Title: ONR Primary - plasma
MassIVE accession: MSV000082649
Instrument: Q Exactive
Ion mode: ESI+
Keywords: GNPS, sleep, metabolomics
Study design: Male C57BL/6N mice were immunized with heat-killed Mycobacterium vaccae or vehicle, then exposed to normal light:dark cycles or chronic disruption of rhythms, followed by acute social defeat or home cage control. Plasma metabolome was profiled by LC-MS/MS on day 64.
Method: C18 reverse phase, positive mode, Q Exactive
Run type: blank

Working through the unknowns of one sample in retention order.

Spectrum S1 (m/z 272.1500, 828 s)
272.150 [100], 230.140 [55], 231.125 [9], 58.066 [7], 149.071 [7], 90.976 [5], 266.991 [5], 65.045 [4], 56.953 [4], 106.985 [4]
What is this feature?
Tentative composition C14H18N5O+. Another ion of the same compound would help confirm this.
Assigned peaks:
272.150: precursor
231.125: C12H15N4O+ (loss of C2H3N)
230.140: C12H16N5+ (loss of C2H2O)
149.071: C8H9N2O+
58.066: C3H8N+

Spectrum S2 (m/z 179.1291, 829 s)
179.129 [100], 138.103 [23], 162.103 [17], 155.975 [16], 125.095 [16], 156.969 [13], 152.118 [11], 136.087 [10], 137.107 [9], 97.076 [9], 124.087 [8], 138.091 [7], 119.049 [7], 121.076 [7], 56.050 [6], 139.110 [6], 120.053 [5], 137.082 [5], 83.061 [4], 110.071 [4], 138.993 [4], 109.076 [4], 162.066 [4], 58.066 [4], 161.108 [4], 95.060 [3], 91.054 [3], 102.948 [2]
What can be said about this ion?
Tentative composition C9H15N4+.
Assigned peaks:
179.129: precursor
162.103: C9H12N3+ (loss of NH3)
152.118: C8H14N3+ (loss of HCN)
138.103: C7H12N3+ (loss of C2H3N)
137.107: C8H13N2+ (loss of CH2N2)
137.082: C6H9N4+ (loss of C3H6)
136.087: C7H10N3+ (loss of C2H5N)
124.087: C6H10N3+ (loss of C3H5N)
121.076: C7H9N2+ (loss of C2H6N2)
110.071: C5H8N3+ (loss of C4H7N)
109.076: C6H9N2+ (loss of C3H6N2)
97.076: C5H9N2+ (loss of C4H6N2)
95.060: C5H7N2+ (loss of C4H8N2)
91.054: C7H7+ (loss of C2H8N4)
83.061: C4H7N2+ (loss of C5H8N2)
58.066: C3H8N+
56.050: C3H6N+

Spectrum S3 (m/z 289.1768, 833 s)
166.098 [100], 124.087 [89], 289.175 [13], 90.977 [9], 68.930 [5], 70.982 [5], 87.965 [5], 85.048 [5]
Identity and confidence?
Likely formula C14H20N6O ([M+H]+, ion C14H21N6O+).
Assigned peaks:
289.175: precursor
166.098: C8H12N3O+
124.087: C6H10N3+

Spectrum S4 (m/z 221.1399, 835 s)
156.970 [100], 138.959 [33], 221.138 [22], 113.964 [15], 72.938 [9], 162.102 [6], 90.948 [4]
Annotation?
Reads as inorganic or metal-containing ion.

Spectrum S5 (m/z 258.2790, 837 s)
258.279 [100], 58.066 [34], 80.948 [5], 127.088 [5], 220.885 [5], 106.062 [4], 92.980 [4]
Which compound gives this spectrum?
Tentative composition C16H36NO+.
Assigned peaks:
258.279: precursor
58.066: C3H8N+

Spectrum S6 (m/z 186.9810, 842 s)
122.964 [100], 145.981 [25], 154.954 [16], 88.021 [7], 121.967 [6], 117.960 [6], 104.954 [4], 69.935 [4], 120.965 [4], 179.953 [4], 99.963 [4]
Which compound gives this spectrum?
Reads as inorganic or metal-containing ion.

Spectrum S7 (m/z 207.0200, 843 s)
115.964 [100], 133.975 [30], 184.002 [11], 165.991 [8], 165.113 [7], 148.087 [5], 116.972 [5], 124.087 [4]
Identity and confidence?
Unassigned.

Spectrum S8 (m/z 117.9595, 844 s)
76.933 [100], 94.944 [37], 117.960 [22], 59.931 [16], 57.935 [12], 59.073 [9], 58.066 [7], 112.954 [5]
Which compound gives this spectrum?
Reads as inorganic or metal-containing ion.

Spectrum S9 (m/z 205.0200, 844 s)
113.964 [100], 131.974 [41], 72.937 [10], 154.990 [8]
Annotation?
Reads as inorganic or metal-containing ion.

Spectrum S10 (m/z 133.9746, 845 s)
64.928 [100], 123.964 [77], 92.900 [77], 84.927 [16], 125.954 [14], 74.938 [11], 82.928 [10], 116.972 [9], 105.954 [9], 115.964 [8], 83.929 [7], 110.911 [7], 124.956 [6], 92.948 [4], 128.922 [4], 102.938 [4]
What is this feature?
Reads as inorganic or metal-containing ion.

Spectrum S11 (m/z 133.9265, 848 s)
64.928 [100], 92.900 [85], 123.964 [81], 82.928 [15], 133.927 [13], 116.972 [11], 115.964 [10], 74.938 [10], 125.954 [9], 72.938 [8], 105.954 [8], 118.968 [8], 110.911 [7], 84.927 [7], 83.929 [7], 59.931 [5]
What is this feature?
Reads as inorganic or metal-containing ion.

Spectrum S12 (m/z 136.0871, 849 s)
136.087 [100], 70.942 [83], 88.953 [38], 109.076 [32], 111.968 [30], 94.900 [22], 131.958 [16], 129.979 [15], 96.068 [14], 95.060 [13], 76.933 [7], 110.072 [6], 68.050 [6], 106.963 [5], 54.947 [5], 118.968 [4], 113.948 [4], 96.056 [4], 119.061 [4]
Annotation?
Tentative composition C7H10N3+. This spectrum alone may not be enough to confirm it.

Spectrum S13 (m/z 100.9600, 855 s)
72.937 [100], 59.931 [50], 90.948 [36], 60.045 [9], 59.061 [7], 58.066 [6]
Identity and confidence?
Reads as inorganic or metal-containing ion.

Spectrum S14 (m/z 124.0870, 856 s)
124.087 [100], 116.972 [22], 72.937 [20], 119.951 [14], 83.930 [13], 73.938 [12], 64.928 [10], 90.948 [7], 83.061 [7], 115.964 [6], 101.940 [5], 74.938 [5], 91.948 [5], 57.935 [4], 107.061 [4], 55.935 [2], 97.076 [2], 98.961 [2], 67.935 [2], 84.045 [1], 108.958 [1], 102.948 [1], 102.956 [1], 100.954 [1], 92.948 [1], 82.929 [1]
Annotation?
Ion formula C6H10N3+; adduct and structure open.

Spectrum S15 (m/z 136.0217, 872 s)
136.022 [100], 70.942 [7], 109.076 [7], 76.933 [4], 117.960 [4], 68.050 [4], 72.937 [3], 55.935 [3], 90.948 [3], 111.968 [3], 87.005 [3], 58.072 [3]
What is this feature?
Reads as inorganic or metal-containing ion.

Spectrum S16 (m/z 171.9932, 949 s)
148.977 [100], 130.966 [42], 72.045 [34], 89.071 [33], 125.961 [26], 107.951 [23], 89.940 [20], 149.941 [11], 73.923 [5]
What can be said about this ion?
Reads as inorganic or metal-containing ion.

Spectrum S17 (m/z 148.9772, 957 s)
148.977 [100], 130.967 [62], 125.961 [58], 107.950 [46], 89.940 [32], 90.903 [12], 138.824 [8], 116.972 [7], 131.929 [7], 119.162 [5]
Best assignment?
Reads as inorganic or metal-containing ion.
